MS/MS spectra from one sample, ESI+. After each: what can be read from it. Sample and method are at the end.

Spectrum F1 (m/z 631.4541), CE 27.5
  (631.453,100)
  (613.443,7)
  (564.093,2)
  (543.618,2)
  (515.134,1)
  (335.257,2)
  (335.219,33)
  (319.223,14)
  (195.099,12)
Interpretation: Likely formula C36H64O7 ([M+Na]+, ion C36H64NaO7+). Confidence 0.80.
Annotated peaks: m/z 195.099 C9H16NaO3+; m/z 319.223 C18H32NaO3+; m/z 335.219 C18H32NaO4+; m/z 335.257 C21H35O3+; m/z 613.443 C36H62NaO6+ (loss of H2O); m/z 631.453 C36H64NaO7+ (precursor)

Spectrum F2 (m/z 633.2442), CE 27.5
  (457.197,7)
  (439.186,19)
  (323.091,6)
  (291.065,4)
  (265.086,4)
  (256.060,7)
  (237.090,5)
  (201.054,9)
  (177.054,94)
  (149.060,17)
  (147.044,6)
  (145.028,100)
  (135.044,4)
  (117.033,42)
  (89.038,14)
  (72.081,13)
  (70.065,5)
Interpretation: Likely formula C34H36N2O10 ([M+H]+, ion C34H37N2O10+). Likely class: Cinnamic acids and derivatives. Confidence 0.76.
Possible structures for C34H36N2O10 [M+H]+ (probability): COc1cc(C=CC(=O)N2CC(Cc3cc(OC)c4c(c3)OCO4)N(C(C)=O)CC2Cc2cc(OC)c3c(c2)OCO3)ccc1O (0.39); none of these (0.61)
Annotated peaks: m/z 70.065 C4H8N+; m/z 72.081 C4H10N+; m/z 89.038 C7H5+; m/z 117.033 C8H5O+; m/z 135.044 C8H7O2+; m/z 145.028 C9H5O2+; m/z 147.044 C9H7O2+; m/z 149.060 C9H9O2+; m/z 177.054 C10H9O3+; m/z 201.054 C12H9O3+; m/z 256.060 C14H10NO4+; m/z 265.086 C17H13O3+; m/z 291.065 C18H11O4+; m/z 323.091 C19H15O5+; m/z 439.186 C24H27N2O6+ (loss of C10H10O4); m/z 457.197 C24H29N2O7+ (loss of C10H8O3)

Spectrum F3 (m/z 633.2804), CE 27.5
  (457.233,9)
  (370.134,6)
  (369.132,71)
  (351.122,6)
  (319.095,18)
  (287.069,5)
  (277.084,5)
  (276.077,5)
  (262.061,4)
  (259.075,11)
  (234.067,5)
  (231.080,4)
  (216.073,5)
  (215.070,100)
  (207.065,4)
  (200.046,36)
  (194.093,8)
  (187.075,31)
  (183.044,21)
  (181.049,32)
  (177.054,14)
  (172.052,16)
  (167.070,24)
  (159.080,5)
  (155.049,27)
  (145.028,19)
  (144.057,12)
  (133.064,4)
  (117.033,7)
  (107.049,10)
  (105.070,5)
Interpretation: By mass alone: 107.049 C7H7O+. Ranked ion formulas (unconfirmed): C35H41N2O9+ (score 0.23, explains 97%).

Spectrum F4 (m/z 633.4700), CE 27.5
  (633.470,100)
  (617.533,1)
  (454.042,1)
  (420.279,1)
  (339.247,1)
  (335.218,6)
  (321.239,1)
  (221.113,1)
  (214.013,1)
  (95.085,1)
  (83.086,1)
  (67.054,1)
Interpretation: By mass alone: 95.085 C7H11+, 83.086 C6H11+, 67.054 C5H7+.

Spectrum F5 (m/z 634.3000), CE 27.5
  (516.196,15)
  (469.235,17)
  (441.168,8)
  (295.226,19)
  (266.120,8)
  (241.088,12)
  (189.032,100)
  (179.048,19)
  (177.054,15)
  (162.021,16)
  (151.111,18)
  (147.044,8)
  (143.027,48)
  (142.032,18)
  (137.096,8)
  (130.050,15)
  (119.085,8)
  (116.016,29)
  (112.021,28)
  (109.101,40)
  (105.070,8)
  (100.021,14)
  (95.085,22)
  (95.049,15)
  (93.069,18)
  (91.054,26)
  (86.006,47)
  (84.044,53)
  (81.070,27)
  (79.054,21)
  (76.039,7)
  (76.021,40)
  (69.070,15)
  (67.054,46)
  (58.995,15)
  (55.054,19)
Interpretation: By mass alone: 151.111 C10H15O+, 137.096 C9H13O+, 130.050 C5H8NO3+, 119.085 C9H11+, 109.101 C8H13+, 105.070 C8H9+, 95.085 C7H11+, 95.049 C6H7O+, 93.069 C7H9+, 91.054 C7H7+, 84.044 C4H6NO+, 81.070 C6H9+, 79.054 C6H7+, 76.039 C2H6NO2+, 69.070 C5H9+, 67.054 C5H7+, 55.054 C4H7+. Often a marker: 91.054 (benzyl or tropylium), 84.044 (glutamate or glutamine fragment); isomers are possible.

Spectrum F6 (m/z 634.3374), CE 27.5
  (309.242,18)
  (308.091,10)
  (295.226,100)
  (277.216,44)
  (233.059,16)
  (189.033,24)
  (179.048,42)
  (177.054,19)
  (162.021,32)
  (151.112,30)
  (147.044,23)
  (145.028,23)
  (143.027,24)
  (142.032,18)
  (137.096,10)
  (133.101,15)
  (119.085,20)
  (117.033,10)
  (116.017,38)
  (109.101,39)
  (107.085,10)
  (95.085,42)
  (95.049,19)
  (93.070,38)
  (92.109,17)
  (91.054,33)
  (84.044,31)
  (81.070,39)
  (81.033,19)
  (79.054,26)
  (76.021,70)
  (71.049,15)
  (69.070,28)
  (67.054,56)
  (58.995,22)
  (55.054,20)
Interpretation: By mass alone: 151.112 C10H15O+, 137.096 C9H13O+, 133.101 C10H13+, 119.085 C9H11+, 109.101 C8H13+, 107.085 C8H11+, 95.085 C7H11+, 95.049 C6H7O+, 93.070 C7H9+, 91.054 C7H7+, 84.044 C4H6NO+, 81.070 C6H9+, 81.033 C5H5O+, 79.054 C6H7+, 71.049 C4H7O+, 69.070 C5H9+, 67.054 C5H7+, 55.054 C4H7+. Often a marker: 91.054 (benzyl or tropylium), 84.044 (glutamate or glutamine fragment); isomers are possible.

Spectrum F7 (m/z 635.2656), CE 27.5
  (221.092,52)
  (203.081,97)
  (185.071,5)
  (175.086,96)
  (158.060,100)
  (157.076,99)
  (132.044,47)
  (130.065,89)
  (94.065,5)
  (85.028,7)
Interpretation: By mass alone: 157.076 C10H9N2+, 130.065 C9H8N+, 85.028 C4H5O2+. Often a marker: 130.065 (indole methylene); isomers are possible. Ranked ion formulas (unconfirmed): C27H43N2O15+ (score 0.49, explains 95%).

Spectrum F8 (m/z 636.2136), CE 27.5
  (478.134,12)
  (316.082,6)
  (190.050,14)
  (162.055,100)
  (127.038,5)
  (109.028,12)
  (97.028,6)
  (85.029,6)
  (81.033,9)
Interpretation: Tentative composition C26H38NO17+. Confidence 0.61.
Annotated peaks: m/z 81.033 C5H5O+; m/z 85.029 C4H5O2+; m/z 97.028 C5H5O2+; m/z 109.028 C6H5O2+; m/z 127.038 C6H7O3+; m/z 162.055 C9H8NO2+; m/z 190.050 C10H8NO3+; m/z 316.082 C16H14NO6+

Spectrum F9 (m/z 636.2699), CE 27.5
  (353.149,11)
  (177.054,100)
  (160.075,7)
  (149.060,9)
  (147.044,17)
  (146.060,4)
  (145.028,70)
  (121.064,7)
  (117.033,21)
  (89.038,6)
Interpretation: By mass alone: 121.064 C8H9O+, 89.038 C7H5+. Ranked ion formulas (unconfirmed): C37H38N3O7+ (score 0.19, explains 98%).

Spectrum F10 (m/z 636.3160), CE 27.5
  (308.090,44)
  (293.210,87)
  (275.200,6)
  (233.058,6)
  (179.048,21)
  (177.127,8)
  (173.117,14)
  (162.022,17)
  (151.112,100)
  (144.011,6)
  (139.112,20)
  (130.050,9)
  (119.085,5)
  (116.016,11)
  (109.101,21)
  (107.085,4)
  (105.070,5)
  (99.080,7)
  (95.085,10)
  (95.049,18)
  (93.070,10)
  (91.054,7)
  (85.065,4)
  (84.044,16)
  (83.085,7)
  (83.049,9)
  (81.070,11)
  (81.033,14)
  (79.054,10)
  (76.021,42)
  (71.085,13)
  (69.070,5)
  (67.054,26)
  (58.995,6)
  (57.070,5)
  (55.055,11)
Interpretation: By mass alone: 173.117 C9H17O3+, 151.112 C10H15O+, 139.112 C9H15O+, 130.050 C5H8NO3+, 109.101 C8H13+, 99.080 C6H11O+, 95.085 C7H11+, 95.049 C6H7O+, 93.070 C7H9+, 91.054 C7H7+, 84.044 C4H6NO+, 83.085 C6H11+, 83.049 C5H7O+, 81.070 C6H9+, 81.033 C5H5O+, 79.054 C6H7+, 71.085 C5H11+, 69.070 C5H9+, 67.054 C5H7+, 57.070 C4H9+, 55.055 C4H7+. Often a marker: 84.044 (glutamate or glutamine fragment); isomers are possible.

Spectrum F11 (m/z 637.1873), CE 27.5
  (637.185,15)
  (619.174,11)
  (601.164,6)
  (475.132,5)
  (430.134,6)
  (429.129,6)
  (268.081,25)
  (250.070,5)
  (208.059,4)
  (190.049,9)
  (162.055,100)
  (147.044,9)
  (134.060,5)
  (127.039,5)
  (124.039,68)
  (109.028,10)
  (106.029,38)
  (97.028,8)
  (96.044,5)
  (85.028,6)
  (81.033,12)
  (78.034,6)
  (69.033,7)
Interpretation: Ranked ion formulas (unconfirmed): C28H33N2O15+ (score 0.79, explains 100%). If C28H33N2O15+: fragments: 619.174 C28H31N2O14+, 601.164 C28H29N2O13+, 430.134 C18H24NO11+, 429.129 C21H21N2O8+, 268.081 C12H14NO6+, 250.070 C12H12NO5+, 208.059 C10H10NO4+, 190.049 C10H8NO3+, 162.055 C9H8NO2+, 147.044 C9H7O2+, 134.060 C8H8NO+, 127.039 C6H7O3+, 124.039 C6H6NO2+, 109.028 C6H5O2+, 106.029 C6H4NO+, 97.028 C5H5O2+, 96.044 C5H6NO+, 85.028 C4H5O2+, 81.033 C5H5O+, 78.034 C5H4N+, 69.033 C4H5O+.

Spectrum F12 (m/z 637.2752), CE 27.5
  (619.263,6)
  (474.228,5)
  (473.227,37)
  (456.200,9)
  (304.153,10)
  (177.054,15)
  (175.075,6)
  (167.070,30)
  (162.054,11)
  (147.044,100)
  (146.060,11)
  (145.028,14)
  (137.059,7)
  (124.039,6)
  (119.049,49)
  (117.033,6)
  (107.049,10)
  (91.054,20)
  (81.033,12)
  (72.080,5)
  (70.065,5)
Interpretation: Ranked ion formulas (unconfirmed): C34H41N2O10+ (score 0.59, explains 100%). If right, neutral C34H40N2O10, [M+H]+. If C34H41N2O10+: assigned ions: 619.263 C34H39N2O9+, 473.227 C25H33N2O7+, 456.200 C25H30NO7+, 304.153 C17H22NO4+, 177.054 C10H9O3+, 175.075 C11H11O2+, 167.070 C9H11O3+, 162.054 C9H8NO2+, 147.044 C9H7O2+, 146.060 C9H8NO+, 145.028 C9H5O2+, 137.059 C8H9O2+, 124.039 C6H6NO2+, 119.049 C8H7O+, 117.033 C8H5O+, 107.049 C7H7O+, 91.054 C7H7+, 81.033 C5H5O+, 72.080 C4H10N+, 70.065 C4H8N+.

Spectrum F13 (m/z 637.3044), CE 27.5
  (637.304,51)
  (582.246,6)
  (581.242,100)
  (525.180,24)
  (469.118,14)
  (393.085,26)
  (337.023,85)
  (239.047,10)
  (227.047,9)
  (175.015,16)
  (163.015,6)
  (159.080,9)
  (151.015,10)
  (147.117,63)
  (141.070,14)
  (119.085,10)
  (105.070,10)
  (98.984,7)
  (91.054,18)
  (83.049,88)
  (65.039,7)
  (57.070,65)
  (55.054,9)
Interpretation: Tentative composition C33H51O8P2+. Confidence 0.66.
Possible structures for C33H50O8P2 [M+H]+ (probability): CC(C)(C)c1ccc(OP2(=O)OCC3(CO2)COP(=O)(Oc2ccc(C(C)(C)C)cc2C(C)(C)C)OC3)c(C(C)(C)C)c1 (0.49); none of these (0.51)
Annotated peaks: m/z 55.054 C4H7+; m/z 57.070 C4H9+; m/z 65.039 C5H5+; m/z 83.049 C5H7O+; m/z 91.054 C7H7+; m/z 98.984 H4O4P+; m/z 105.070 C8H9+; m/z 119.085 C9H11+; m/z 141.070 C11H9+; m/z 147.117 C11H15+; m/z 151.015 C4H8O4P+; m/z 159.080 C11H11O+; m/z 163.015 C5H8O4P+; m/z 175.015 C6H8O4P+; m/z 227.047 C10H12O4P+; m/z 239.047 C11H12O4P+; m/z 337.023 C11H15O8P2+; m/z 393.085 C15H23O8P2+; m/z 469.118 C21H27O8P2+ (loss of C12H24); m/z 525.180 C25H35O8P2+ (loss of C8H16); m/z 581.242 C29H43O8P2+ (loss of C4H8); m/z 637.304 C33H51O8P2+ (precursor)

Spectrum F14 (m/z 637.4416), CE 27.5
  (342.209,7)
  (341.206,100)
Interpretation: Tentative composition C35H61N2O8+. Confidence 0.80.
Possible structures for C35H60N2O8 [M+H]+ (probability): CC(C)C1CC(=O)N(CCCCCC(=O)CCC(NC(=O)CCCCCCCCCCCCCCCCC(=O)O)C(=O)O)C1=O (0.12); none of these (0.88)
Annotated peaks: m/z 341.206 C17H29N2O5+

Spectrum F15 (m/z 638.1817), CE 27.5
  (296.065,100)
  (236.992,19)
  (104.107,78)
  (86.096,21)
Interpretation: Ranked ion formulas (unconfirmed): C23H38NNaO16P+ (score 0.57, explains 100%). If right, neutral C23H38NO16P, [M+Na]+. If C23H38NNaO16P+: peaks explained: 296.065 C11H16NNaO5P+, 236.992 C8H7NaO5P+, 104.107 C5H14NO+, 86.096 C5H12N+.

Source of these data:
Source given for the study: Zea mays
MS platform: Q Exactive
Title: Reference metabolome of Zea mays, several tissues, redundant spectra removed
